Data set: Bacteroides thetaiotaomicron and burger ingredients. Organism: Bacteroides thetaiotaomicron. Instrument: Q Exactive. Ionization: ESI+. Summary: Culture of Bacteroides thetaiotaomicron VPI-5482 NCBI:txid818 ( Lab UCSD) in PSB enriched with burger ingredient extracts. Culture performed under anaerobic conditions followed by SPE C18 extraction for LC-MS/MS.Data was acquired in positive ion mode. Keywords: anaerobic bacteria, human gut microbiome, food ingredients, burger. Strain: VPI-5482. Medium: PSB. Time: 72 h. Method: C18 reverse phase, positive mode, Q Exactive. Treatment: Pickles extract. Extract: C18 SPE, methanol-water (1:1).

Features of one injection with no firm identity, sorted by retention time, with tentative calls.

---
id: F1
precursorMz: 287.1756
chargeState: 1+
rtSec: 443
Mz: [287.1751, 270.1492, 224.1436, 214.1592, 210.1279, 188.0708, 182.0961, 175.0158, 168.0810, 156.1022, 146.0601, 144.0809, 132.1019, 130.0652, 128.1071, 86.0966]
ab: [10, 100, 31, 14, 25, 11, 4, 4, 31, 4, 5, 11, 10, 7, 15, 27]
label: ["C17H23N2O2+ (precursor)", "C17H20NO2+ (loss of NH3)", "C16H18N+ (loss of CH5NO2)", "C15H20N+ (loss of C2H3NO2)", "C15H16N+ (loss of C2H7NO2)", "C11H10NO2+ (loss of C6H13N)", "C13H12N+", null, "C12H10N+", "C8H14NO2+", "C9H8NO+", "C10H10N+", "C6H14NO2+", "C9H8N+", "C7H14NO+", "C5H12N+"]
Call: Tentatively CCCCCC1NC(C(=O)O)Cc2c1[nH]c1ccccc21 (C17H22N2O2, [M+H]+). (p = 0.69).
Candidates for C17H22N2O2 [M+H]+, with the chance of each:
CCCCCC1NC(C(=O)O)Cc2c1[nH]c1ccccc21, p=69%
none of these, p=31%

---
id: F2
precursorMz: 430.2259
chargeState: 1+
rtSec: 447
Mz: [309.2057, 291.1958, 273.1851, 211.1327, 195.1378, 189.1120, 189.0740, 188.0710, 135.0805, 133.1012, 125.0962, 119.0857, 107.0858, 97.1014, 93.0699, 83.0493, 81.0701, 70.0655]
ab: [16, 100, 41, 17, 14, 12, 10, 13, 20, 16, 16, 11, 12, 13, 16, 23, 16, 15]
label: ["C18H29O4+", "C18H27O3+", "C18H25O2+", "C12H19O3+", "C12H19O2+", "C9H17O4+", "C12H13S+", "C11H10NO2+", "C9H11O+", "C10H13+", "C8H13O+", "C9H11+", "C8H11+", "C7H13+", "C7H9+", "C5H7O+", "C6H9+", "C4H8N+"]
Call: C21H36NO6S+; most likely C21H35NO6S as [M+H]+. No structure assigned. (p = 0.78)

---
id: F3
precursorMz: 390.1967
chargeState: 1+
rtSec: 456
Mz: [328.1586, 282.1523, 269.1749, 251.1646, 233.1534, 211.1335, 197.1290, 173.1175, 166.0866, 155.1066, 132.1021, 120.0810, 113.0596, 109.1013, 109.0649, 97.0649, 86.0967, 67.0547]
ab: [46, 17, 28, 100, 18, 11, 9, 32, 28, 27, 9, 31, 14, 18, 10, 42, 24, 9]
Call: By mass alone: 173.1175 C9H17O3+, 155.1066 C9H15O2+, 132.1021 C6H14NO2+, 120.0810 C8H10N+, 113.0596 C6H9O2+, 109.1013 C8H13+, 109.0649 C7H9O+, 97.0649 C6H9O+, 86.0967 C5H12N+, 67.0547 C5H7+. Possible markers: 120.0810 (phenylalanine immonium), 86.0967 (leucine or isoleucine immonium). Formula: undetermined. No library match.

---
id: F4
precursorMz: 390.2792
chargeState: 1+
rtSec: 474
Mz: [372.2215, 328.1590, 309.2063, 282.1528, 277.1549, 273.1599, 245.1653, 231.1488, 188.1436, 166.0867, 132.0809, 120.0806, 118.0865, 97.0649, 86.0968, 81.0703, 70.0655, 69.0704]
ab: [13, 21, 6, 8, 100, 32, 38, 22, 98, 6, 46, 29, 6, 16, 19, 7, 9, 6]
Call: By mass alone: 166.0867 C9H12NO2+, 132.0809 C9H10N+, 120.0806 C8H10N+, 118.0865 C5H12NO2+, 97.0649 C6H9O+, 86.0968 C5H12N+, 81.0703 C6H9+, 70.0655 C4H8N+, 69.0704 C5H9+. Possible markers: 120.0806 (phenylalanine immonium), 86.0968 (leucine or isoleucine immonium). Formula: undetermined. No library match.

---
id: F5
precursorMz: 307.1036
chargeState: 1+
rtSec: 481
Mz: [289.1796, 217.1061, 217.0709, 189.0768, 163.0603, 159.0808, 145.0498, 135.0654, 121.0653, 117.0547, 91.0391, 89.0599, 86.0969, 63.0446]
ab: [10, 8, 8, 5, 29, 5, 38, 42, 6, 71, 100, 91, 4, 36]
label: [null, null, "C9H13O6+ (loss of C3H6O3)", "C8H13O5+", "C6H11O5+", "C11H11O+", "C6H9O4+", "C5H11O4+", "C8H9O+", "C5H9O3+", "C3H7O3+", "C4H9O2+", null, "C2H7O2+"]
Call: Tentatively CC(O)C(=O)OC(C)C(=O)OC(C)C(=O)OC(C)C(=O)O (C12H18O9, [M+H]+). (p = 0.68).
Candidates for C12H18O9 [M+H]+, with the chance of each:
CC(O)C(=O)OC(C)C(=O)OC(C)C(=O)OC(C)C(=O)O, p=68%
CC(O)C(=O)OC(C)C(=O)OCCC(=O)OCCC(=O)O, p=5%
none of these, p=27%

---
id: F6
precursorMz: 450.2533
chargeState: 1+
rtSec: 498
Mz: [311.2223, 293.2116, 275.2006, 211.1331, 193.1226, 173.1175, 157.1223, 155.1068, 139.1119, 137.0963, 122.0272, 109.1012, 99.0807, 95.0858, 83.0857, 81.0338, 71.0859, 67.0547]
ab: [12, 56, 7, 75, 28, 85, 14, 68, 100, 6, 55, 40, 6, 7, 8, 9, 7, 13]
label: ["C18H31O4+", "C18H29O3+", "C18H27O2+", "C12H19O3+", "C12H17O2+", "C9H17O3+", "C9H17O2+", "C9H15O2+", "C9H15O+", "C9H13O+", "C3H8NO2S+", "C8H13+", "C6H11O+", "C7H11+", "C6H11+", "C5H5O+", "C5H11+", "C5H7+"]
Call: C21H40NO7S+; most likely C21H39NO7S as [M+H]+. No structure assigned. (p = 0.88)

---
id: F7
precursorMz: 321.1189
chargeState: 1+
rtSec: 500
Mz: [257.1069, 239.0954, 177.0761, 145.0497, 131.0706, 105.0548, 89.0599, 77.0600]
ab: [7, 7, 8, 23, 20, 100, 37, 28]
label: [null, null, "C7H13O5+", "C6H9O4+", "C6H11O3+", "C4H9O3+", "C4H9O2+", "C3H9O2+"]
Call: Best ion formula, uncertain: C13H21O9+. (p = 0.57).
Candidates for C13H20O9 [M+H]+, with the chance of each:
COC(=O)C(C)OC(=O)C(C)OC(=O)C(C)OC(=O)C(C)O (in silico), p=13%
none of these, p=87%

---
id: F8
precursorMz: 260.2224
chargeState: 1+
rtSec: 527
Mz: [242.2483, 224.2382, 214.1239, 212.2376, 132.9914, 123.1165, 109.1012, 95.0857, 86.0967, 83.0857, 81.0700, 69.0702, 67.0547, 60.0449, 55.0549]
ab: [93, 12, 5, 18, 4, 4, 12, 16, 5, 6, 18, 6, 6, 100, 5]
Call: By mass alone: 86.0967 C5H12N+, 83.0857 C6H11+, 69.0702 C5H9+, 60.0449 C2H6NO+. Formula: undetermined. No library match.

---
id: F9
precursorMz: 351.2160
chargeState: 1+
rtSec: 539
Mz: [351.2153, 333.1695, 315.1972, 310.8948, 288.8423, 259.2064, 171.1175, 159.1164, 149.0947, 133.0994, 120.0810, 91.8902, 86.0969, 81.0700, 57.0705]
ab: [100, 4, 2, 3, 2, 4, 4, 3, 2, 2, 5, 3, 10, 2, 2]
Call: By mass alone: 171.1175 C13H15+, 159.1164 C12H15+, 120.0810 C8H10N+, 86.0969 C5H12N+, 81.0700 C6H9+, 57.0705 C4H9+. Possible markers: 120.0810 (phenylalanine immonium), 86.0969 (leucine or isoleucine immonium). Formula: undetermined. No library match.

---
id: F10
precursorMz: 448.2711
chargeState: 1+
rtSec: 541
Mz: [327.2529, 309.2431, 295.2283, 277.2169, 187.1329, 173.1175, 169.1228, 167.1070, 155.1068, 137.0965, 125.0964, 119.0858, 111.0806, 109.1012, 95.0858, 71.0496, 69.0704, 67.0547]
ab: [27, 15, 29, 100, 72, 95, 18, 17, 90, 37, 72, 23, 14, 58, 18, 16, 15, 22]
label: ["C19H35O4+", "C19H33O3+", "C18H31O3+", "C18H29O2+", "C10H19O3+", "C9H17O3+", "C10H17O2+", "C10H15O2+", "C9H15O2+", "C9H13O+", "C8H13O+", "C9H11+", "C7H11O+", "C8H13+", "C7H11+", "C4H7O+", "C5H9+", "C5H7+"]
Call: C22H42NO6S+; most likely C22H41NO6S as [M+H]+. No structure assigned. (p = 0.82)

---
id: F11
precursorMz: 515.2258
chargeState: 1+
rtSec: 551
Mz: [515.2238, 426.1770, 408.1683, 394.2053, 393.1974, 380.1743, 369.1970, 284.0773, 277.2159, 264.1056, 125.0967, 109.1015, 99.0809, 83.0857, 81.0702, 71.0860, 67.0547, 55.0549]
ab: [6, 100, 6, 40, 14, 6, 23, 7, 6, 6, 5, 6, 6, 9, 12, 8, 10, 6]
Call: By mass alone: 125.0967 C8H13O+, 109.1015 C8H13+, 99.0809 C6H11O+, 83.0857 C6H11+, 81.0702 C6H9+, 71.0860 C5H11+, 67.0547 C5H7+, 55.0549 C4H7+. Formula: undetermined. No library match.

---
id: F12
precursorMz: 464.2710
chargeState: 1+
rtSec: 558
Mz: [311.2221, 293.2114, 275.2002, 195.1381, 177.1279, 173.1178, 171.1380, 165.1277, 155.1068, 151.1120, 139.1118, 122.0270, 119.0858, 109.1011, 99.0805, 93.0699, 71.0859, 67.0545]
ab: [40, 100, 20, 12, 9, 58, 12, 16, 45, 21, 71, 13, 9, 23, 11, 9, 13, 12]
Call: By mass alone: 173.1178 C9H17O3+, 171.1380 C10H19O2+, 165.1277 C11H17O+, 155.1068 C9H15O2+, 151.1120 C10H15O+, 139.1118 C9H15O+, 119.0858 C9H11+, 109.1011 C8H13+, 99.0805 C6H11O+, 93.0699 C7H9+, 71.0859 C5H11+, 67.0545 C5H7+. Formula: undetermined. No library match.

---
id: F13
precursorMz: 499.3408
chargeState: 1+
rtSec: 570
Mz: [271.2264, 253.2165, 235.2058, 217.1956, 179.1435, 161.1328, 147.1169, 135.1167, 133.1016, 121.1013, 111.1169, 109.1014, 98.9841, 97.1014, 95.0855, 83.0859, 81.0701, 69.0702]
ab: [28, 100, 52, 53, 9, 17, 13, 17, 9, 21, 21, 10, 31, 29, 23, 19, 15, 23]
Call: By mass alone: 161.1328 C12H17+, 147.1169 C11H15+, 135.1167 C10H15+, 133.1016 C10H13+, 121.1013 C9H13+, 111.1169 C8H15+, 109.1014 C8H13+, 97.1014 C7H13+, 95.0855 C7H11+, 83.0859 C6H11+, 81.0701 C6H9+, 69.0702 C5H9+. Candidate ion formulas, none certain: C31H47O5+ 0.32. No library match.

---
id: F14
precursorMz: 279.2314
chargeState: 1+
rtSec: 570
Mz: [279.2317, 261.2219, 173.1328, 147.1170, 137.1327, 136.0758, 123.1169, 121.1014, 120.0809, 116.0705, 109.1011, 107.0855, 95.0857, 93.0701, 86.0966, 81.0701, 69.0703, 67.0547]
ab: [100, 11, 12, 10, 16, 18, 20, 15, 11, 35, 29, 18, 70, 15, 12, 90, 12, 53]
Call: Neutral losses: H2O to 261.2219. By mass alone: 147.1170 C11H15+, 137.1327 C10H17+, 123.1169 C9H15+, 121.1014 C9H13+, 109.1011 C8H13+, 107.0855 C8H11+, 95.0857 C7H11+, 93.0701 C7H9+, 86.0966 C5H12N+, 81.0701 C6H9+, 69.0703 C5H9+, 67.0547 C5H7+. Formula: undetermined. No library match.

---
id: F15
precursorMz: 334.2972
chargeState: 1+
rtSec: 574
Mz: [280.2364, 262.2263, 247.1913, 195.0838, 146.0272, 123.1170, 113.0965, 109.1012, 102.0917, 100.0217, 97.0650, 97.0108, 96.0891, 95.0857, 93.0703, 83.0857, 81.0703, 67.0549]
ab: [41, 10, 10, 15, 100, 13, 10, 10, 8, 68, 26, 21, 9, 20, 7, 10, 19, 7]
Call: By mass alone: 123.1170 C9H15+, 113.0965 C7H13O+, 109.1012 C8H13+, 102.0917 C5H12NO+, 97.0650 C6H9O+, 95.0857 C7H11+, 93.0703 C7H9+, 83.0857 C6H11+, 81.0703 C6H9+, 67.0549 C5H7+. Formula: undetermined. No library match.

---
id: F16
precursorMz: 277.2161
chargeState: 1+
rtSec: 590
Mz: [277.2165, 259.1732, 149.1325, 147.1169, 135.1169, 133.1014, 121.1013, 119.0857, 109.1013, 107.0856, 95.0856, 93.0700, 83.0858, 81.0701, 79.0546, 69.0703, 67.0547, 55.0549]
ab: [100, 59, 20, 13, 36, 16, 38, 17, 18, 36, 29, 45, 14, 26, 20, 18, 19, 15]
label: ["C18H29O2+ (precursor)", null, "C11H17+", "C11H15+", "C10H15+", "C10H13+", "C9H13+", "C9H11+", "C8H13+", "C8H11+", "C7H11+", "C7H9+", "C6H11+", "C6H9+", "C6H7+", "C5H9+", "C5H7+", "C4H7+"]
Call: Ion formula C18H29O2+; adduct and structure open. Likely class: Fatty Acyls. (p = 1.00)

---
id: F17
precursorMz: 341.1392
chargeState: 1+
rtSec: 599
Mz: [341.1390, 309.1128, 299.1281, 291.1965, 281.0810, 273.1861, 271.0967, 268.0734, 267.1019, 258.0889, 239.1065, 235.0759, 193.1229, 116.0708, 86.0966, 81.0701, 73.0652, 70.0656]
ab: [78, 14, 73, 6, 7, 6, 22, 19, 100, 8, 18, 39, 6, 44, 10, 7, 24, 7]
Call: Neutral losses: CH4O to 309.1128, C2H2O to 299.1281. By mass alone: 116.0708 C5H10NO2+, 86.0966 C5H12N+, 81.0701 C6H9+, 73.0652 C4H9O+, 70.0656 C4H8N+. Formula: undetermined. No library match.

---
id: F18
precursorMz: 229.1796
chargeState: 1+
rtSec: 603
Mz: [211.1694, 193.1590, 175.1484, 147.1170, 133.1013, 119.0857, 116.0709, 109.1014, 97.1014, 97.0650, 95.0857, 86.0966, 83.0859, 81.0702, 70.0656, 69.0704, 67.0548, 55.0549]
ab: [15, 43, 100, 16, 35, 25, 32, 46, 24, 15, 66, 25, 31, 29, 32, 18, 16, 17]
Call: Neutral losses: H2O to 211.1694, 2 H2O to 193.1590, 3 H2O to 175.1484. By mass alone: 109.1014 C8H13+, 97.1014 C7H13+, 97.0650 C6H9O+, 95.0857 C7H11+, 83.0859 C6H11+, 81.0702 C6H9+, 69.0704 C5H9+, 67.0548 C5H7+, 55.0549 C4H7+. Formula: undetermined. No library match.

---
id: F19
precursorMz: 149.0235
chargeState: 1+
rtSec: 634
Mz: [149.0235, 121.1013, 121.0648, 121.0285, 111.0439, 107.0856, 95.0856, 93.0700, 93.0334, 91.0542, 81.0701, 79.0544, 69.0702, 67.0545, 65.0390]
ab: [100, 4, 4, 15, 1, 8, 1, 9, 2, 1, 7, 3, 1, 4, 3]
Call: Ion formula C8H5O3+; adduct and structure open.

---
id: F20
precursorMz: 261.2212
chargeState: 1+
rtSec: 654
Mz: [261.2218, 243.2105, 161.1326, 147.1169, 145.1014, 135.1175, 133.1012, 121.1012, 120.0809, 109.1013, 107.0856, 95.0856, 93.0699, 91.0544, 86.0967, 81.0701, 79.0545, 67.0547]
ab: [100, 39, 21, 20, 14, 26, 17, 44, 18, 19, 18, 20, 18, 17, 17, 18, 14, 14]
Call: Neutral losses: H2O to 243.2105. By mass alone: 161.1326 C12H17+, 147.1169 C11H15+, 145.1014 C11H13+, 135.1175 C10H15+, 133.1012 C10H13+, 121.1012 C9H13+, 109.1013 C8H13+, 107.0856 C8H11+, 95.0856 C7H11+, 93.0699 C7H9+, 91.0544 C7H7+, 81.0701 C6H9+, 79.0545 C6H7+, 67.0547 C5H7+. Possible markers: 91.0544 (benzyl or tropylium). Formula: undetermined. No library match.

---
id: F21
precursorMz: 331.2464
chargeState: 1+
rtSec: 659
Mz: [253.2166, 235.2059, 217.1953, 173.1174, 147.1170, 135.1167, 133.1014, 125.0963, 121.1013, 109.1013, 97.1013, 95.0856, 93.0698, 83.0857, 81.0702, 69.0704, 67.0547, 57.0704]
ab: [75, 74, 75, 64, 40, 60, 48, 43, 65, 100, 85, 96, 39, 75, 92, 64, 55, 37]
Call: By mass alone: 173.1174 C9H17O3+, 147.1170 C11H15+, 135.1167 C10H15+, 133.1014 C10H13+, 125.0963 C8H13O+, 121.1013 C9H13+, 109.1013 C8H13+, 97.1013 C7H13+, 95.0856 C7H11+, 93.0698 C7H9+, 83.0857 C6H11+, 81.0702 C6H9+, 69.0704 C5H9+, 67.0547 C5H7+, 57.0704 C4H9+. Formula: undetermined. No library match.

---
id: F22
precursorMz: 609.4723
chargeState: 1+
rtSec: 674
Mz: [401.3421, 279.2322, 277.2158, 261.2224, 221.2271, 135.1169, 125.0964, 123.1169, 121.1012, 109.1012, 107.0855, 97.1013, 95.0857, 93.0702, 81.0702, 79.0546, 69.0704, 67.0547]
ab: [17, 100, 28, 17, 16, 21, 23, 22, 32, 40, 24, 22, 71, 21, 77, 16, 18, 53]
label: ["C27H45O2+", "C18H31O2+", "C18H29O2+", "C18H29O+", "C16H29+", "C10H15+", "C8H13O+", "C9H15+", "C9H13+", "C8H13+", "C8H11+", "C7H13+", "C7H11+", "C7H9+", "C6H9+", "C6H7+", "C5H9+", "C5H7+"]
Call: Best ion formula, uncertain: C36H65O7+. Another ion of the same compound would help confirm this. (p = 0.51)

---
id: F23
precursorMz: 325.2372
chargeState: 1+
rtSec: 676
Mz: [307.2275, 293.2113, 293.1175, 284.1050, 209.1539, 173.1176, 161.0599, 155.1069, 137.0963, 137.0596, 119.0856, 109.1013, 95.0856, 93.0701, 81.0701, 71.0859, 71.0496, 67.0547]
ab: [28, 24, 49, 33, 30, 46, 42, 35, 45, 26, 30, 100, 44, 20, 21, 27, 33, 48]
label: ["C19H31O3+ (loss of H2O)", "C18H29O3+ (loss of CH4O)", null, null, "C13H21O2+", "C9H17O3+", "C10H9O2+", "C9H15O2+", "C9H13O+", "C8H9O2+", "C9H11+", "C8H13+", "C7H11+", "C7H9+", "C6H9+", "C5H11+", "C4H7O+", "C5H7+"]
Call: C19H33O4+; most likely C19H32O4 as [M+H]+. No structure assigned. (p = 0.78)

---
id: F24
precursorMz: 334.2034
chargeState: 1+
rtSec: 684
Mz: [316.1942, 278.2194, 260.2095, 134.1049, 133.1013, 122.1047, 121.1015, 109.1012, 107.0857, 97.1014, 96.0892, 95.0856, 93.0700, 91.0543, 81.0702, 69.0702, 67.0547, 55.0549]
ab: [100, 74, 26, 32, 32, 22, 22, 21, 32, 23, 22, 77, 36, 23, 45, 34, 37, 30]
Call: By mass alone: 133.1013 C10H13+, 121.1015 C9H13+, 109.1012 C8H13+, 107.0857 C8H11+, 97.1014 C7H13+, 95.0856 C7H11+, 93.0700 C7H9+, 91.0543 C7H7+, 81.0702 C6H9+, 69.0702 C5H9+, 67.0547 C5H7+, 55.0549 C4H7+. Possible markers: 91.0543 (benzyl or tropylium). Formula: undetermined. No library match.

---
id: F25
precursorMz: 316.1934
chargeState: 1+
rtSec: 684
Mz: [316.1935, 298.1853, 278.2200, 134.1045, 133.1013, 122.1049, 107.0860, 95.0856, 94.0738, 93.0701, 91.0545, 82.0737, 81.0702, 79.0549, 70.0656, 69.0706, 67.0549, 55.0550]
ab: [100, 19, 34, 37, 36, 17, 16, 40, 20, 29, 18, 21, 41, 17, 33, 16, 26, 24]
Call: By mass alone: 107.0860 C8H11+, 95.0856 C7H11+, 93.0701 C7H9+, 91.0545 C7H7+, 81.0702 C6H9+, 79.0549 C6H7+, 70.0656 C4H8N+, 69.0706 C5H9+, 67.0549 C5H7+. Possible markers: 91.0545 (benzyl or tropylium), 70.0656 (proline immonium). Formula: undetermined. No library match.
